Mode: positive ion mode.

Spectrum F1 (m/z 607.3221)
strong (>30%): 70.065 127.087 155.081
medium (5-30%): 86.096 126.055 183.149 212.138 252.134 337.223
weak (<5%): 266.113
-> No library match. Formula: undetermined. Small ions: 155.081 C7H11N2O2+, 127.087 C6H11N2O+, 86.096 C5H12N+, 70.065 C4H8N+. Often a marker: 70.065 (proline immonium); isomers are possible. Retention 1.6 min.

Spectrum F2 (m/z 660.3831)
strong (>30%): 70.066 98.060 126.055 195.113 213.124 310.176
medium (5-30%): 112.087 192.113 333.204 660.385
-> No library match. Formula: undetermined. Small ions: 126.055 C6H8NO2+, 112.087 C5H10N3+, 98.060 C5H8NO+, 70.066 C4H8N+. Often a marker: 70.066 (proline immonium); isomers are possible. Retention 0.6 min.

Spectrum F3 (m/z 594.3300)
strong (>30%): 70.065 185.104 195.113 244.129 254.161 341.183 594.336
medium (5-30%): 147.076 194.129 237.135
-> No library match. Formula: undetermined. Small ions: 147.076 C5H11N2O3+, 70.065 C4H8N+. Often a marker: 70.065 (proline immonium); isomers are possible. Retention 0.8 min.

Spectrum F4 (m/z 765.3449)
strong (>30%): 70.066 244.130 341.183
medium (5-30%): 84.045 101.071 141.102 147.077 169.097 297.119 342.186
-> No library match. Formula: undetermined. Small ions: 169.097 C8H13N2O2+, 147.077 C5H11N2O3+, 141.102 C7H13N2O+, 101.071 C4H9N2O+, 84.045 C4H6NO+, 70.066 C4H8N+. Often a marker: 70.066 (proline immonium); isomers are possible. Retention 0.6 min.

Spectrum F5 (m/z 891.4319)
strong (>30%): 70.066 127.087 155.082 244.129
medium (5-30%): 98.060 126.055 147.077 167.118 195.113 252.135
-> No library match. Formula: undetermined. Small ions: 167.118 C9H15N2O+, 155.082 C7H11N2O2+, 147.077 C5H11N2O3+, 127.087 C6H11N2O+, 126.055 C6H8NO2+, 98.060 C5H8NO+, 70.066 C4H8N+. Often a marker: 70.066 (proline immonium); isomers are possible. Retention 0.5 min.

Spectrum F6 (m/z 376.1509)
strong (>30%): 70.066 [C4H8N+] 102.055 [C4H8NO2+] 136.076 [C8H10NO+] 213.124 [C10H17N2O3+ (loss of C8H5NO3)]
medium (5-30%): 84.045 [C4H6NO+] 107.049 [C7H7O+] 116.071 [C5H10NO2+] 233.129 [C13H17N2O2+ (loss of C5H5NO4)] 261.123 [C14H17N2O3+ (loss of C4H5NO3)] 376.149 [C18H22N3O6+ precursor]
-> Ion C18H22N3O6+, likely [M+H]+ of C18H21N3O6; structure open. (p = 0.77). Retention 1.2 min.
Chance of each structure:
  O=C(O)CC1NC(=O)C(Cc2ccc(O)cc2)NC(=O)C2CCCN2C1=O as [M+H]+ (in silico), p=8%
  Tyr-Asp-Pro, NC(Cc1ccc(O)cc1)C(=O)NC(CC(=O)O)C(=O)N1CCCC1C(=O)O as [M+H-H2O]+, p=4%
  none of these, p=88%

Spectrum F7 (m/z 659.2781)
strong (>30%): 70.066 [C4H8N+] 84.045 [C4H6NO+] 659.277 [C27H40N8NaO10+ precursor]
medium (5-30%): 84.081 [C5H10N+] 101.071 [C4H9N2O+] 126.092 [C7H12NO+] 127.087 [C6H11N2O+] 213.124 485.212 531.215
-> Ion C27H40N8NaO10+, likely [M+Na]+ of C27H40N8O10; structure open. Likely class: Polypeptides. This ion alone may not settle the call. (p = 0.90). Retention 0.7 min.

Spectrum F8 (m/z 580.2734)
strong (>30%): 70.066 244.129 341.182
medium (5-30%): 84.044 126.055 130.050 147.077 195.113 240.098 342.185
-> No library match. Formula: undetermined. Small ions: 147.077 C5H11N2O3+, 130.050 C5H8NO3+, 126.055 C6H8NO2+, 84.044 C4H6NO+, 70.066 C4H8N+. Often a marker: 70.066 (proline immonium); isomers are possible. Retention 0.7 min.

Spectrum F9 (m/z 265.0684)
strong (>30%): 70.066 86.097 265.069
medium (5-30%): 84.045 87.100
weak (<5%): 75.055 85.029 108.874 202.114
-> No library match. Formula: undetermined. Small ions: 86.097 C5H12N+, 85.029 C4H5O2+, 84.045 C4H6NO+, 75.055 C2H7N2O+, 70.066 C4H8N+. Often a marker: 86.097 (leucine or isoleucine immonium), 84.045 (glutamate or glutamine fragment), 70.066 (proline immonium); isomers are possible. Retention 1.2 min.

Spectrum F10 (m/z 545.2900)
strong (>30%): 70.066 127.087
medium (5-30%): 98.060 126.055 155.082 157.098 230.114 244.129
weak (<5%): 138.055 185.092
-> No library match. Formula: undetermined. Small ions: 157.098 C7H13N2O2+, 155.082 C7H11N2O2+, 127.087 C6H11N2O+, 126.055 C6H8NO2+, 98.060 C5H8NO+, 70.066 C4H8N+. Often a marker: 70.066 (proline immonium); isomers are possible. Retention 0.9 min.

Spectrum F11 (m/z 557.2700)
strong (>30%): 70.065 [C4H8N+] 557.271 [C25H38N6NaO7+ precursor]
medium (5-30%): 84.081 [C5H10N+] 110.071 [C5H8N3+] 127.087 [C6H11N2O+] 136.130 389.179 394.186 486.234
weak (<5%): 98.872
-> Ion C25H38N6NaO7+, likely [M+Na]+ of C25H38N6O7; structure open. Likely class: Polypeptides. This ion alone may not settle the call. (p = 0.86). Retention 0.9 min.

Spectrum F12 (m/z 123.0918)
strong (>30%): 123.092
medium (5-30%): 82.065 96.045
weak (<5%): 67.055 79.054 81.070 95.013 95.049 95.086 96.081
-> The ion is C7H11N2+. Retention 1.7 min.

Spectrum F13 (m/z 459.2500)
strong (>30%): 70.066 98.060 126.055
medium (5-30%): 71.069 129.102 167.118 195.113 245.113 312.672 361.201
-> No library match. Tentative formulas, best first: C25H35N2O6+ 0.09. Small ions: 167.118 C9H15N2O+, 129.102 C6H13N2O+, 126.055 C6H8NO2+, 98.060 C5H8NO+, 70.066 C4H8N+. Often a marker: 70.066 (proline immonium); isomers are possible. Retention 0.8 min.

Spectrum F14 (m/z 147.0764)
strong (>30%): 84.045 [C4H6NO+ (loss of CH5NO2)] 130.050 [C5H8NO3+ (loss of NH3)]
medium (5-30%): 91.054 97.008 119.086 124.015 128.951 130.029 147.079
weak (<5%): 102.055
-> Tentative composition C5H11N2O3+. May be an in-source fragment. (p = 0.79). Retention 1.6 min.

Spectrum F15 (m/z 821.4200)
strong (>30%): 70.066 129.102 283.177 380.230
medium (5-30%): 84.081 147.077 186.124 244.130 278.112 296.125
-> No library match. Formula: undetermined. Small ions: 147.077 C5H11N2O3+, 129.102 C6H13N2O+, 84.081 C5H10N+, 70.066 C4H8N+. Often a marker: 70.066 (proline immonium); isomers are possible. Retention 0.8 min.

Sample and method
Organism: Homo sapiens
Acquired on: Q Exactive
Study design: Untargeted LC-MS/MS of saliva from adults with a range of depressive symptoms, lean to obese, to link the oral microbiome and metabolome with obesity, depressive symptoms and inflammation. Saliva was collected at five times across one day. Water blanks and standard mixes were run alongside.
Sample: time: waking; material: saliva; extract: 80% methanol
Title: SEED - Saliva Dataset
